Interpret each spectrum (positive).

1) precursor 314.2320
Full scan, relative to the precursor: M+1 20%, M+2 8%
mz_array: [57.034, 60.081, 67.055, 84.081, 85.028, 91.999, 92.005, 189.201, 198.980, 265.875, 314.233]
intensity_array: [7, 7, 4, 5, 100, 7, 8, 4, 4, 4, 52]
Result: Best ion formula, uncertain: C17H32NO4+. Elutes at 6.2 min. Energy setting: 53.

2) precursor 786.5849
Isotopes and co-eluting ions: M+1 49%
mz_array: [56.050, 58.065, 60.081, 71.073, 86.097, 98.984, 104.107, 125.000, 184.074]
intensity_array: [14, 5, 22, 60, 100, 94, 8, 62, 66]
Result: By mass alone: 104.107 C5H14NO+, 86.097 C5H12N+, 60.081 C3H10N+, 56.050 C3H6N+. Formula: undetermined. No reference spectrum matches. Elutes at 8.5 min. Energy setting: 53.

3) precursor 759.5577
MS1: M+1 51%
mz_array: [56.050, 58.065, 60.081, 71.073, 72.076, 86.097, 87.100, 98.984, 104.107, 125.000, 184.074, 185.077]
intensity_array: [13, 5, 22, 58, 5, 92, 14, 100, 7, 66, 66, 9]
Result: By mass alone: 104.107 C5H14NO+, 86.097 C5H12N+, 60.081 C3H10N+, 56.050 C3H6N+. Formula: undetermined. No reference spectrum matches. Elutes at 8.5 min. Energy setting: 53.

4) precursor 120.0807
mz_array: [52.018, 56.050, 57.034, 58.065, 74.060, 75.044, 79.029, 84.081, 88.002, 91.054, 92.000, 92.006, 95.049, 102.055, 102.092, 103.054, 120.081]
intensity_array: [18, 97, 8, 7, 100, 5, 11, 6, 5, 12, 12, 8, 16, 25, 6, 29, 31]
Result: Ion formula C8H10N+; adduct and structure open. The spectrum may be mixed. Elutes at 14.7 min. Energy setting: 53.

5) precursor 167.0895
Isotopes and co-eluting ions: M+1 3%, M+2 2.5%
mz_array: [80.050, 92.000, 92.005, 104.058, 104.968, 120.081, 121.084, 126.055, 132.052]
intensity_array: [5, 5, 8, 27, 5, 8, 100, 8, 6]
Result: Neutral losses: CH2O2 to 121.084. Ion formula C9H12NO2+; adduct and structure open. What was isolated is the M+1 isotope of that ion. Elutes at 15.4 min. Energy setting: 53.

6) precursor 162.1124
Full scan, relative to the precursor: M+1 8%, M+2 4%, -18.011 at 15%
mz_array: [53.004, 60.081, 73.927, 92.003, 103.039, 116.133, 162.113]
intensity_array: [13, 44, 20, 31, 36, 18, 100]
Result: Neutral losses: C3H9N to 103.039. Ion formula C7H16NO3+; adduct and structure open. Elutes at 16.5 min. Energy setting: 53.

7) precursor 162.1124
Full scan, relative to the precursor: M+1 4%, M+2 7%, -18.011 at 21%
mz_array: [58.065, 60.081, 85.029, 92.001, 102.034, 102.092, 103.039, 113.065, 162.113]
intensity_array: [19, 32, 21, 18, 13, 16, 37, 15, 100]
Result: Neutral losses: C3H9N to 103.039, C2H4O2 to 102.092. Ion formula C7H16NO3+; adduct and structure open. This scan alone may not settle the call. Elutes at 17.1 min. Energy setting: 53.

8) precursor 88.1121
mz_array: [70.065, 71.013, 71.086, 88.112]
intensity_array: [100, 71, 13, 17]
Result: Ion formula C5H14N+; adduct and structure open. The spectrum may be mixed. Elutes at 17.4 min. Energy setting: 53.

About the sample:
Acquired on: Thermo Q Exactive Orbitrap
Study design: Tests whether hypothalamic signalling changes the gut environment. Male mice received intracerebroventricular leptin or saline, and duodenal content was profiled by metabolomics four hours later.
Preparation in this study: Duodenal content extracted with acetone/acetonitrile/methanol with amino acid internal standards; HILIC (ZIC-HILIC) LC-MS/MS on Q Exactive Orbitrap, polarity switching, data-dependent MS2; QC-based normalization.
Run type: pooled QC
This injection: sample source: Quality Control; material: Duodenum; treatment group: Quality Control
Dataset: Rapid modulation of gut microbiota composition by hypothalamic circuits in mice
